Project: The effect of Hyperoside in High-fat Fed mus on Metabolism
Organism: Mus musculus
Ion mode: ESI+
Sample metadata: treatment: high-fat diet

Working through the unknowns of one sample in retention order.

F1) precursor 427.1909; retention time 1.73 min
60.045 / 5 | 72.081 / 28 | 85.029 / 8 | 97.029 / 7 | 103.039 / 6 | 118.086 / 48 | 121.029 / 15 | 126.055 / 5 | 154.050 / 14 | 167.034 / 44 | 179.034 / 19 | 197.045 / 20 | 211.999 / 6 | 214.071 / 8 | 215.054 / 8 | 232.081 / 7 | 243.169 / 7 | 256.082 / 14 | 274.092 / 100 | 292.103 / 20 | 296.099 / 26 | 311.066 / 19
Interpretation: Ion formula probably C16H31N2O11+. Estimated probability 0.64.
Annotated peaks: m/z 60.045 C2H6NO+ | m/z 72.081 C4H10N+ | m/z 85.029 C4H5O2+ | m/z 97.029 C5H5O2+ | m/z 103.039 C4H7O3+ | m/z 118.086 C5H12NO2+ | m/z 121.029 C7H5O2+ | m/z 126.055 C6H8NO2+ | m/z 154.050 C7H8NO3+ | m/z 167.034 C8H7O4+ | m/z 179.034 C9H7O4+ | m/z 197.045 C9H9O5+ | m/z 214.071 C9H12NO5+ | m/z 215.054 C9H11O6+ | m/z 232.081 C9H14NO6+ | m/z 292.103 C11H18NO8+ | m/z 296.099 C10H18NO9+

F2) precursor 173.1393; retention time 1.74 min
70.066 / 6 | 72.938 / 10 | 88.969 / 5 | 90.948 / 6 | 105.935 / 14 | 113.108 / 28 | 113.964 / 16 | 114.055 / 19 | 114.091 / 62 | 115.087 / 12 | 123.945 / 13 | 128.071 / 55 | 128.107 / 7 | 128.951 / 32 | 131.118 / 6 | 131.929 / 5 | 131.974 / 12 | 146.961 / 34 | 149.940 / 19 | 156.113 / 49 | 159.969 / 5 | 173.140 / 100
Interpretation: [M+H]+ of C7H16N4O; best candidate, uncertain: Acetylagmatine, CC(=O)NCCCCNC(=N)N.

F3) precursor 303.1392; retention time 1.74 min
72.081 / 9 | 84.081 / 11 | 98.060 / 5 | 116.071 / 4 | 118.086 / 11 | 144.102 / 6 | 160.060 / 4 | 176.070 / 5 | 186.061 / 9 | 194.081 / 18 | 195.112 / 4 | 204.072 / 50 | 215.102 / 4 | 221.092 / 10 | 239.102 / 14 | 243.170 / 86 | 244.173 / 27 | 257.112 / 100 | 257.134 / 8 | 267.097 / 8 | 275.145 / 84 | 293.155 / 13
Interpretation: Precursor loses CO to 275.145. Small ions: 118.086 C5H12NO2+, 84.081 C5H10N+, 72.081 C4H10N+.

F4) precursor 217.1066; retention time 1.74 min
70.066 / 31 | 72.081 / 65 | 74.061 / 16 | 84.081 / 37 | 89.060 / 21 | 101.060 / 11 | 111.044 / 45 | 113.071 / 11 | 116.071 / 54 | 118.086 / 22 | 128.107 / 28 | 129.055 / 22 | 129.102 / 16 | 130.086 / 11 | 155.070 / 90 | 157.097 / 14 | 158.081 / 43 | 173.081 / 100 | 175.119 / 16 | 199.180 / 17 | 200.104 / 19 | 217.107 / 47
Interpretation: Small ions: 173.081 C8H13O4+, 158.081 C7H12NO3+, 157.097 C7H13N2O2+, 155.070 C8H11O3+, 129.055 C6H9O3+, 113.071 C5H9N2O+, 111.044 C6H7O2+, 101.060 C5H9O2+, 89.060 C4H9O2+, 84.081 C5H10N+. Often a marker: 89.060 (polyethylene glycol unit), 84.081 (lysine or pipecolate immonium); isomers are possible.

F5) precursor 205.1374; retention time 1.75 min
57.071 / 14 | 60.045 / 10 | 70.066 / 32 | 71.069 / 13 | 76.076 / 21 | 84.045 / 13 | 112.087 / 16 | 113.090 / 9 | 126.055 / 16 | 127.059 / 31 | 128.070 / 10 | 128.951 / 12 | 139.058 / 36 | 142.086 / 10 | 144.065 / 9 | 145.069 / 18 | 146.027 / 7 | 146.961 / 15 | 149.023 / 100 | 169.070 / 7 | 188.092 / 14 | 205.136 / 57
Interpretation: Ion formula probably C8H18N3O3+. The selected precursor is its M+1 isotope peak.

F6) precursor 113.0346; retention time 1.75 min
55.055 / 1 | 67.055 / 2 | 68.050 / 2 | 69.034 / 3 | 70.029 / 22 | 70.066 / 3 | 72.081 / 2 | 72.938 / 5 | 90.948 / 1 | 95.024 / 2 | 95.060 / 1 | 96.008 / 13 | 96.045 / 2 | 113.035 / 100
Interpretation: [M+H]+ of C4H4N2O2; a weak lead is Uracil, O=c1cc[nH]c(=O)[nH]1 or something close to it. Estimated probability 0.56.
Annotated peaks: m/z 70.029 C3H4NO+ (loss of HNCO) | m/z 95.024 C4H3N2O+ (loss of H2O) | m/z 96.008 C4H2NO2+ (loss of NH3) | m/z 113.035 C4H5N2O2+ precursor
Ranked candidates for C4H4N2O2 [M+H]+: Uracil, O=c1cc[nH]c(=O)[nH]1, p=38% | something else, p=62%

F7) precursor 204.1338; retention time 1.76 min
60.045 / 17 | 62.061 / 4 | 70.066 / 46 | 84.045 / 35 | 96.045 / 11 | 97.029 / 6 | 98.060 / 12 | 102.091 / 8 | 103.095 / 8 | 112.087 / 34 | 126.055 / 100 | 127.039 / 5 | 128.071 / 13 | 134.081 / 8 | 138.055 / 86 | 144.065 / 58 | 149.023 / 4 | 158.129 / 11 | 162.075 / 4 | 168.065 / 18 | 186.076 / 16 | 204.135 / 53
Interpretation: Ion formula probably C8H18N3O3+. Estimated probability 0.74.
Annotated peaks: m/z 60.045 C2H6NO+ | m/z 62.061 C2H8NO+ | m/z 70.066 C4H8N+ | m/z 84.045 C4H6NO+ | m/z 96.045 C5H6NO+ | m/z 97.029 C5H5O2+ | m/z 98.060 C5H8NO+ | m/z 102.091 C5H12NO+ | m/z 112.087 C5H10N3+ (loss of C3H8O3) | m/z 126.055 C6H8NO2+ (loss of C2H10N2O) | m/z 128.071 C6H10NO2+ (loss of C2H8N2O) | m/z 134.081 C5H12NO3+ (loss of C3H6N2) | m/z 144.065 C6H10NO3+ (loss of C2H8N2) | m/z 158.129 C7H16N3O+ (loss of CH2O2) | m/z 204.135 C8H18N3O3+ precursor

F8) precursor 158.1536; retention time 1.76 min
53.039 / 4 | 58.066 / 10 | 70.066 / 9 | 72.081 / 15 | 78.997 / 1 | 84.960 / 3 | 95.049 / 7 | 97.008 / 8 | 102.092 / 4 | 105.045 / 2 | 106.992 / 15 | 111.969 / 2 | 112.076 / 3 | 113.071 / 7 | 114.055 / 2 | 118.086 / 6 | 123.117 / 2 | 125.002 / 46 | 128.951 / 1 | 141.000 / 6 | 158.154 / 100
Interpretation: Likely formula C9H19NO ([M+H]+, ion C9H20NO+).

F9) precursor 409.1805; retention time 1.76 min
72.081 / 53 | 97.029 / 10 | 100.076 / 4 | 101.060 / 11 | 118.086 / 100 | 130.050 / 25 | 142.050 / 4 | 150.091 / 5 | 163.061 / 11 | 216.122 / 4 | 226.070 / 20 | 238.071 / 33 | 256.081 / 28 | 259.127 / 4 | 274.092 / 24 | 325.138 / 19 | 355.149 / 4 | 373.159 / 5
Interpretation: Small ions: 130.050 C5H8NO3+, 118.086 C5H12NO2+, 101.060 C5H9O2+, 97.029 C5H5O2+.

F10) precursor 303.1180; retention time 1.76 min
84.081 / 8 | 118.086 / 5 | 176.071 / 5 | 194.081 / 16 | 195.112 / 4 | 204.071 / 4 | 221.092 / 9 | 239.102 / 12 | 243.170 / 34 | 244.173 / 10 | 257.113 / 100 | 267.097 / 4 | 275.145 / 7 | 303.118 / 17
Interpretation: Likely formula C12H18N2O7 ([M+H]+, ion C12H19N2O7+). Estimated probability 0.83.
Annotated peaks: m/z 84.081 C5H10N+ | m/z 118.086 C5H12NO2+ | m/z 176.071 C10H10NO2+ | m/z 194.081 C10H12NO3+ | m/z 195.112 C10H15N2O2+ | m/z 221.092 C11H13N2O3+ (loss of CH6O4) | m/z 239.102 C11H15N2O4+ (loss of CH2O2 + H2O) | m/z 257.113 C11H17N2O5+ (loss of CH2O2) | m/z 303.118 C12H19N2O7+ precursor
Ranked candidates for C12H18N2O7 [M+H]+: NC(CCCCN1C(=O)CC(O)(CC(=O)O)C1=O)C(=O)O, p=7% | 6-amino-4-(2-amino-2-carboxyethyl)-5-oxonon-3-enedioic acid, NC(CC(=CCC(=O)O)C(=O)C(N)CCC(=O)O)C(=O)O, p=4% | NC(CCCCNC(=O)CC(=CC(=O)O)C(=O)O)C(=O)O (in silico), p=4% | NC(CCCCNC(=O)C(=CC(=O)O)CC(=O)O)C(=O)O (in silico), p=3% | something else, p=82%

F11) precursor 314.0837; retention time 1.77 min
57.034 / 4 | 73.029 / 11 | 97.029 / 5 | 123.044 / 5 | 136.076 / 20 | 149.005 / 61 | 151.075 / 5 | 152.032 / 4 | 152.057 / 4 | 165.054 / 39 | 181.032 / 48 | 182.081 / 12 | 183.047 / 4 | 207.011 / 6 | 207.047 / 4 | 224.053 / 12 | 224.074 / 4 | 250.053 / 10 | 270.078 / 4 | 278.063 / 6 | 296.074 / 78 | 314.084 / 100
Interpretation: Formula candidates: C17H16NO3S+ (87% of fragment height). Precursor loses H2O to 296.074. Small ions: 136.076 C8H10NO+, 123.044 C7H7O2+, 97.029 C5H5O2+. Often a marker: 136.076 (tyrosine immonium); isomers are possible.

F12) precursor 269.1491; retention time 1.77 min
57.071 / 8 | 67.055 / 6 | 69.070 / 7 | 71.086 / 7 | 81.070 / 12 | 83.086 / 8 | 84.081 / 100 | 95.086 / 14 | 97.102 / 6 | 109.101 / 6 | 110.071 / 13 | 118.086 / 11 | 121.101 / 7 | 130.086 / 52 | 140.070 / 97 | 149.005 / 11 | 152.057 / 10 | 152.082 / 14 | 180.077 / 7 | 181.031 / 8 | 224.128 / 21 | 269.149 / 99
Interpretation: Likely formula C13H20N2O4 ([M+H]+, ion C13H21N2O4+). Estimated probability 0.87.
Annotated peaks: m/z 57.071 C4H9+ | m/z 67.055 C5H7+ | m/z 69.070 C5H9+ | m/z 71.086 C5H11+ | m/z 81.070 C6H9+ | m/z 83.086 C6H11+ | m/z 84.081 C5H10N+ | m/z 95.086 C7H11+ | m/z 97.102 C7H13+ | m/z 109.101 C8H13+ | m/z 118.086 C5H12NO2+ | m/z 121.101 C9H13+ | m/z 130.086 C6H12NO2+ | m/z 140.070 C7H10NO2+ | m/z 224.128 C12H18NO3+ (loss of CH3NO) | m/z 269.149 C13H21N2O4+ precursor

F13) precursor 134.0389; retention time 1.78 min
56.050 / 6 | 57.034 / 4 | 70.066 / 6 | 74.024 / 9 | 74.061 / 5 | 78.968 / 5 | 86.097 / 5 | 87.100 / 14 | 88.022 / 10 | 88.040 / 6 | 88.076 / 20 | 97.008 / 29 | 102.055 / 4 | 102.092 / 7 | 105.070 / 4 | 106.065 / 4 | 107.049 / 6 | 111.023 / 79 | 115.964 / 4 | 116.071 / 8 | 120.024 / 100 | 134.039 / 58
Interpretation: Unassigned.

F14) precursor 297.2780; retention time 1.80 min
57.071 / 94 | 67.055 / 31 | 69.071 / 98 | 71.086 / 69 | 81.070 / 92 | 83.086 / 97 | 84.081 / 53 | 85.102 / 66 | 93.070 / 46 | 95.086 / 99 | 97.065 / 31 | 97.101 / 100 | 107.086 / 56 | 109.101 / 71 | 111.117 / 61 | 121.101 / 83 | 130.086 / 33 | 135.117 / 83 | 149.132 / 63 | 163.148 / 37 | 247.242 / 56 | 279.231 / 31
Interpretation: Small ions: 111.117 C8H15+, 109.101 C8H13+, 97.101 C7H13+, 97.065 C6H9O+, 95.086 C7H11+, 93.070 C7H9+, 85.102 C6H13+, 84.081 C5H10N+, 83.086 C6H11+, 81.070 C6H9+. Often a marker: 84.081 (lysine or pipecolate immonium); isomers are possible.

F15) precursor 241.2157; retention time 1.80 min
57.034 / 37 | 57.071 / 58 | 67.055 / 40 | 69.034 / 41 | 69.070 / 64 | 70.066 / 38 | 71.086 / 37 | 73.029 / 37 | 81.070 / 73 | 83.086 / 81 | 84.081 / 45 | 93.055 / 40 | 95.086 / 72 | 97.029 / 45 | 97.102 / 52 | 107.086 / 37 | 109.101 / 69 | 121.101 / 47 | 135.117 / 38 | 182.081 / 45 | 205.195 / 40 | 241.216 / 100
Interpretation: Precursor loses 2 H2O to 205.195. Small ions: 109.101 C8H13+, 97.102 C7H13+, 95.086 C7H11+, 83.086 C6H11+, 69.034 C4H5O+, 67.055 C5H7+.
